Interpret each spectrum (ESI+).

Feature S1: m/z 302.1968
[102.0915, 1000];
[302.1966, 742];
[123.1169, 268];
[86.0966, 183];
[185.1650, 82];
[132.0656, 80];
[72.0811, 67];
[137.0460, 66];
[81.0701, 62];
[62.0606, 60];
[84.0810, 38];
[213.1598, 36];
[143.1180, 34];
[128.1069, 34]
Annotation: Ion C15H28NO5+, likely [M+H]+ of C15H27NO5; structure open. Retention time: 1.7 min.
Peak assignments: m/z 62.0606 C2H8NO+ | m/z 72.0811 C4H10N+ | m/z 81.0701 C6H9+ | m/z 86.0966 C5H12N+ | m/z 102.0915 C5H12NO+ | m/z 123.1169 C9H15+ | m/z 132.0656 C5H10NO3+ | m/z 302.1966 C15H28NO5+ (precursor)
Structure candidates for C15H27NO5 [M+H]+, most likely first: 0.18 CC1(C)CC(OC(=O)CCC(=O)O)CC(C)(C)N1CCO | 0.05 CCON1C(C)(C)CC(OC(=O)CCC(=O)O)CC1(C)C | 0.77 not listed

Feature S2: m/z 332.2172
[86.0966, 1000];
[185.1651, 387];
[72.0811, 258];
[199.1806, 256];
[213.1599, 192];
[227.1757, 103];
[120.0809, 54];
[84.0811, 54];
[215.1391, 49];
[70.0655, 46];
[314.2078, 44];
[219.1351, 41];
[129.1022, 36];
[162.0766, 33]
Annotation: Ion C15H30N3O5+, likely [M+H]+ of C15H29N3O5; structure open. Class: Polypeptides. Retention time: 1.7 min.
Peak assignments: m/z 70.0655 C4H8N+ | m/z 72.0811 C4H10N+ | m/z 84.0811 C5H10N+ | m/z 86.0966 C5H12N+ | m/z 120.0809 C8H10N+ | m/z 185.1651 C10H21N2O+ | m/z 199.1806 C11H23N2O+ | m/z 213.1599 C11H21N2O2+ | m/z 215.1391 C10H19N2O3+ | m/z 219.1351 C9H19N2O4+ | m/z 227.1757 C12H23N2O2+ | m/z 314.2078 C15H28N3O4+ (H2O lost)
Structure candidates for C15H29N3O5 [M+H]+, most likely first: 0.09 Ile-Ile-Ser, CCC(C)C(N)C(=O)NC(C(=O)NC(CO)C(=O)O)C(C)CC | 0.08 Ile-Leu-Ser, CCC(C)C(N)C(=O)NC(CC(C)C)C(=O)NC(CO)C(=O)O | 0.07 Leu-Ile-Ser, CCC(C)C(NC(=O)C(N)CC(C)C)C(=O)NC(CO)C(=O)O | 0.05 Leu-Leu-Ser, CC(C)CC(N)C(=O)NC(CC(C)C)C(=O)NC(CO)C(=O)O | 0.71 not listed

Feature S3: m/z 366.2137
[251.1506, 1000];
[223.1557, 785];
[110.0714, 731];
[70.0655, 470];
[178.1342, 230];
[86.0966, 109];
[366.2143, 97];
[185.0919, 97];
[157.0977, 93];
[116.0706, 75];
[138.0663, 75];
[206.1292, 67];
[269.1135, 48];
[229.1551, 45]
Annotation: Ion C17H28N5O4+, likely [M+H]+ of C17H27N5O4; structure open. Class: Carboxylic acids and derivatives. Retention time: 1.8 min.
Peak assignments: m/z 70.0655 C4H8N+ | m/z 86.0966 C5H12N+ | m/z 110.0714 C5H8N3+ | m/z 116.0706 C5H10NO2+ | m/z 138.0663 C6H8N3O+ | m/z 157.0977 C7H13N2O2+ | m/z 178.1342 C10H16N3+ | m/z 185.0919 C8H13N2O3+ | m/z 206.1292 C11H16N3O+ | m/z 223.1557 C11H19N4O+ | m/z 229.1551 C11H21N2O3+ | m/z 251.1506 C12H19N4O2+ | m/z 366.2143 C17H28N5O4+ (precursor)
Structure candidates for C17H27N5O4 [M+H]+, most likely first: 0.17 CCC(C)C(NC(=O)C(N)Cc1cnc[nH]1)C(=O)N1CCCC1C(=O)O | 0.16 CC(C)CC(NC(=O)C(N)Cc1cnc[nH]1)C(=O)N1CCCC1C(=O)O | 0.67 not listed

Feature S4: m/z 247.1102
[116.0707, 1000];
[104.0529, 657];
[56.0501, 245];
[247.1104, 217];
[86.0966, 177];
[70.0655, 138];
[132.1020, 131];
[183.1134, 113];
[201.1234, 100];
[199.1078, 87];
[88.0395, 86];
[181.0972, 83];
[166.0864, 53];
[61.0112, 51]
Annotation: [M+H]+ of C10H18N2O3S; probably Methionylproline, CSCCC(N)C(=O)N1CCCC1C(=O)O or a near isomer. Retention time: 1.8 min.
Peak assignments: m/z 56.0501 C3H6N+ | m/z 61.0112 C2H5S+ | m/z 70.0655 C4H8N+ | m/z 86.0966 C5H12N+ | m/z 88.0395 C3H6NO2+ | m/z 104.0529 C4H10NS+ | m/z 116.0707 C5H10NO2+ | m/z 132.1020 C6H14NO2+ | m/z 166.0864 C9H12NO2+ (CH7NOS lost) | m/z 181.0972 C9H13N2O2+ (CH6OS lost) | m/z 183.1134 C9H15N2O2+ (CH4OS lost) | m/z 199.1078 C9H15N2O3+ (CH4S lost) | m/z 201.1234 C9H17N2O3+ (CH2S lost) | m/z 247.1104 C10H19N2O3S+ (precursor)
Structure candidates for C10H18N2O3S [M+H]+, most likely first: 0.75 Methionylproline, CSCCC(N)C(=O)N1CCCC1C(=O)O | 0.25 not listed

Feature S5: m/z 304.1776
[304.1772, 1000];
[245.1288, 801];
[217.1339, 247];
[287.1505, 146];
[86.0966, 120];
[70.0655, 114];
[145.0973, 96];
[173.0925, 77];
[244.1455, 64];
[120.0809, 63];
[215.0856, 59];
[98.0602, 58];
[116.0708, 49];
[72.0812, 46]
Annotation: [M+H]+ of C15H21N5O2; probably N=C(N)NCCCC1NC(=O)C(Cc2ccccc2)NC1=O or a near isomer. Class: Carboxylic acids and derivatives. Retention time: 1.8 min.
Peak assignments: m/z 70.0655 C4H8N+ | m/z 72.0812 C4H10N+ | m/z 86.0966 C5H12N+ | m/z 98.0602 C5H8NO+ | m/z 116.0708 C5H10NO2+ | m/z 120.0809 C8H10N+ | m/z 145.0973 C6H13N2O2+ | m/z 217.1339 C13H17N2O+ (C2H5N3O lost) | m/z 244.1455 C14H18N3O+ (CH4N2O lost) | m/z 245.1288 C14H17N2O2+ (CH5N3 lost) | m/z 287.1505 C15H19N4O2+ (NH3 lost) | m/z 304.1772 C15H22N5O2+ (precursor)
Structure candidates for C15H21N5O2 [M+H]+, most likely first: 0.73 N=C(N)NCCCC1NC(=O)C(Cc2ccccc2)NC1=O | 0.27 not listed

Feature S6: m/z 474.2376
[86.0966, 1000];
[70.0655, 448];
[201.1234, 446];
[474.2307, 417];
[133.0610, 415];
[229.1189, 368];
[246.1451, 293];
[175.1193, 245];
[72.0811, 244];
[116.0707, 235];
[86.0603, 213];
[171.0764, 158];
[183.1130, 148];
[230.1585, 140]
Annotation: Low-mass fragments fit 171.0764 C7H11N2O3+, 116.0707 C5H10NO2+, 86.0966 C5H12N+, 86.0603 C4H8NO+, 72.0811 C4H10N+, 70.0655 C4H8N+. Commonly read as 86.0966 (leucine or isoleucine immonium), 70.0655 (proline immonium), though other structures fit. Retention time: 1.8 min.

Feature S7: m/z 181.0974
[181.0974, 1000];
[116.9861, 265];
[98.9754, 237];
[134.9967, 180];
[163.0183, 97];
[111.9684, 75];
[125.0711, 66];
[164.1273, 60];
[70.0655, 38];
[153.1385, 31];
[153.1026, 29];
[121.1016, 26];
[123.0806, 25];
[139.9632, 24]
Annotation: Ion formula C9H13N2O2+; adduct and structure open. A better scan would help confirm this. Retention time: 1.8 min.

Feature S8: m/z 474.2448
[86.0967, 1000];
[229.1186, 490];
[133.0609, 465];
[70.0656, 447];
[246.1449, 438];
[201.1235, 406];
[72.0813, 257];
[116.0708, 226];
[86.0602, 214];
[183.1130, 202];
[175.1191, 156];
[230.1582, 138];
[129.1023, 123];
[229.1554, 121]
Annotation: Candidate ion formulas, none certain: C21H36N3O9+ (89% of fragment height). The first would be C21H35N3O9 as [M+H]+. Under C21H36N3O9+: fragment formulas: 246.1449 C10H20N3O4+, 229.1554 C11H21N2O3+, 229.1186 C10H17N2O4+, 201.1235 C9H17N2O3+, 183.1130 C9H15N2O2+, 133.0609 C4H9N2O3+, 129.1023 C6H13N2O+, 116.0708 C5H10NO2+, 86.0967 C5H12N+, 86.0602 C4H8NO+, 72.0813 C4H10N+, 70.0656 C4H8N+. Retention time: 1.8 min.

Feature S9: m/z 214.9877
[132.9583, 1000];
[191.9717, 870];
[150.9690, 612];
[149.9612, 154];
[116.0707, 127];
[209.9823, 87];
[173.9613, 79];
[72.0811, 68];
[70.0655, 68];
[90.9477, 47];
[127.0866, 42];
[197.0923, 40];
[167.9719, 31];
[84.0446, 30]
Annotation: Likely inorganic or metal-containing ion. Retention time: 1.8 min.

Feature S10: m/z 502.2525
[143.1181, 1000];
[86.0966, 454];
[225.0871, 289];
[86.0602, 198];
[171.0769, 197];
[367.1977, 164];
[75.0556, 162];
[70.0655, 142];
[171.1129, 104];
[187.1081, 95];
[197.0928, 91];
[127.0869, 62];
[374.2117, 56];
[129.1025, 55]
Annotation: Tentative composition C21H36N5O9+. Retention time: 1.8 min.
Peak assignments: m/z 70.0655 C4H8N+ | m/z 75.0556 C2H7N2O+ | m/z 86.0602 C4H8NO+ | m/z 86.0966 C5H12N+ | m/z 127.0869 C6H11N2O+ | m/z 129.1025 C6H13N2O+ | m/z 143.1181 C7H15N2O+ | m/z 171.0769 C7H11N2O3+ | m/z 171.1129 C8H15N2O2+ | m/z 187.1081 C8H15N2O3+ | m/z 197.0928 C9H13N2O3+ | m/z 225.0871 C10H13N2O4+

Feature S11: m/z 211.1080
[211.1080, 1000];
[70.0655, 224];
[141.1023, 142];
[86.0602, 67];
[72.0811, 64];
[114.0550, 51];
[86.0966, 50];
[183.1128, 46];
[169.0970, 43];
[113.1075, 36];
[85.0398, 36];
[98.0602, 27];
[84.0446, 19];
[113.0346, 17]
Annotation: Tentatively Cyclic-Pro-hyp, O=C1C2CC(O)CN2C(=O)C2CCCN12 or a related isomer (C10H14N2O3, [M+H]+). Class: Carboxylic acids and derivatives. Retention time: 1.8 min.
Peak assignments: m/z 70.0655 C4H8N+ | m/z 72.0811 C4H10N+ | m/z 84.0446 C4H6NO+ | m/z 85.0398 C3H5N2O+ | m/z 86.0602 C4H8NO+ | m/z 86.0966 C5H12N+ | m/z 98.0602 C5H8NO+ | m/z 113.0346 C4H5N2O2+ (C6H10O lost) | m/z 113.1075 C6H13N2+ (C4H2O3 lost) | m/z 114.0550 C5H8NO2+ (C5H7NO lost) | m/z 141.1023 C7H13N2O+ (C3H2O2 lost) | m/z 169.0970 C8H13N2O2+ (C2H2O lost) | m/z 183.1128 C9H15N2O2+ (CO lost) | m/z 211.1080 C10H15N2O3+ (precursor)
Structure candidates for C10H14N2O3 [M+H]+, most likely first: 0.68 Cyclic-Pro-hyp, O=C1C2CC(O)CN2C(=O)C2CCCN12 | 0.32 not listed

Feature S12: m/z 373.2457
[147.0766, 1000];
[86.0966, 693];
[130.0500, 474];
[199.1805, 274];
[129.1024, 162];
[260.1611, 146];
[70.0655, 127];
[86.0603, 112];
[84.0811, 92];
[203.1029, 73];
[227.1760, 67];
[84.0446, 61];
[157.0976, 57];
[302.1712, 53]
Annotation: Tentatively Ile-Ile-Gln, CCC(C)C(N)C(=O)NC(C(=O)NC(CCC(N)=O)C(=O)O)C(C)CC or a related isomer (C17H32N4O5, [M+H]+). Retention time: 2.0 min.
Peak assignments: m/z 70.0655 C4H8N+ | m/z 84.0446 C4H6NO+ | m/z 84.0811 C5H10N+ | m/z 86.0603 C4H8NO+ | m/z 86.0966 C5H12N+ | m/z 129.1024 C6H13N2O+ | m/z 130.0500 C5H8NO3+ | m/z 147.0766 C5H11N2O3+ | m/z 157.0976 C7H13N2O2+ | m/z 199.1805 C11H23N2O+ | m/z 203.1029 C8H15N2O4+ | m/z 227.1760 C12H23N2O2+ | m/z 260.1611 C11H22N3O4+ | m/z 302.1712 C13H24N3O5+ (C4H9N lost)
Structure candidates for C17H32N4O5 [M+H]+, most likely first: 0.12 Ile-Ile-Gln, CCC(C)C(N)C(=O)NC(C(=O)NC(CCC(N)=O)C(=O)O)C(C)CC | 0.04 Ile-Leu-Gln, CCC(C)C(N)C(=O)NC(CC(C)C)C(=O)NC(CCC(N)=O)C(=O)O | 0.03 Leu-Leu-Gln, CC(C)CC(N)C(=O)NC(CC(C)C)C(=O)NC(CCC(N)=O)C(=O)O | 0.81 not listed

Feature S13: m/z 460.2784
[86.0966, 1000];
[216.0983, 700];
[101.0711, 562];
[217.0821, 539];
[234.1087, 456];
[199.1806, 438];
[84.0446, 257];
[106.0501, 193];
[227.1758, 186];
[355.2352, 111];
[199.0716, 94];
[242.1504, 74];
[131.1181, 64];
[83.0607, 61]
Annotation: Low-mass fragments fit 131.1181 C6H15N2O+, 106.0501 C3H8NO3+, 101.0711 C4H9N2O+, 86.0966 C5H12N+, 84.0446 C4H6NO+, 83.0607 C4H7N2+. Commonly read as 86.0966 (leucine or isoleucine immonium), 84.0446 (glutamate or glutamine fragment), though other structures fit. Retention time: 2.0 min.

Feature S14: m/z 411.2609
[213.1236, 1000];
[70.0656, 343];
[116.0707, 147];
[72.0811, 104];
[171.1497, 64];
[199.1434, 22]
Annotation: [M+H]+ of C20H34N4O5; probably CC(C)C(N)C(=O)NC(C(=O)N1CCCC1C(=O)N1CCCC1C(=O)O)C(C)C or a near isomer. Class: Polypeptides. Retention time: 2.2 min.
Peak assignments: m/z 70.0656 C4H8N+ | m/z 72.0811 C4H10N+ | m/z 116.0707 C5H10NO2+ | m/z 171.1497 C9H19N2O+ | m/z 213.1236 C10H17N2O3+
Structure candidates for C20H34N4O5 [M+H]+, most likely first: 0.76 CC(C)C(N)C(=O)NC(C(=O)N1CCCC1C(=O)N1CCCC1C(=O)O)C(C)C | 0.24 not listed

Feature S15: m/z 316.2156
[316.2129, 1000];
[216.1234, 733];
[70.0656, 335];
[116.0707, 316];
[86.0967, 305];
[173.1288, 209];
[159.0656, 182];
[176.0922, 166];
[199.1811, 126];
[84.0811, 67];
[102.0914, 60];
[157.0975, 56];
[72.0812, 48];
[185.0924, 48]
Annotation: Low-mass fragments fit 116.0707 C5H10NO2+, 102.0914 C5H12NO+, 86.0967 C5H12N+, 84.0811 C5H10N+, 72.0812 C4H10N+, 70.0656 C4H8N+. Commonly read as 86.0967 (leucine or isoleucine immonium), 70.0656 (proline immonium), though other structures fit. Retention time: 2.2 min.

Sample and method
Organism or sample type: Bacteroides thetaiotaomicron
Acquired on: Q Exactive
Method: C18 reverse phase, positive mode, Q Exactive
Time: 0 h
Extract: C18 SPE, methanol-water (1:1)
Medium: PSB
Treatment: Burger extract
Strain: VPI-5482
Study: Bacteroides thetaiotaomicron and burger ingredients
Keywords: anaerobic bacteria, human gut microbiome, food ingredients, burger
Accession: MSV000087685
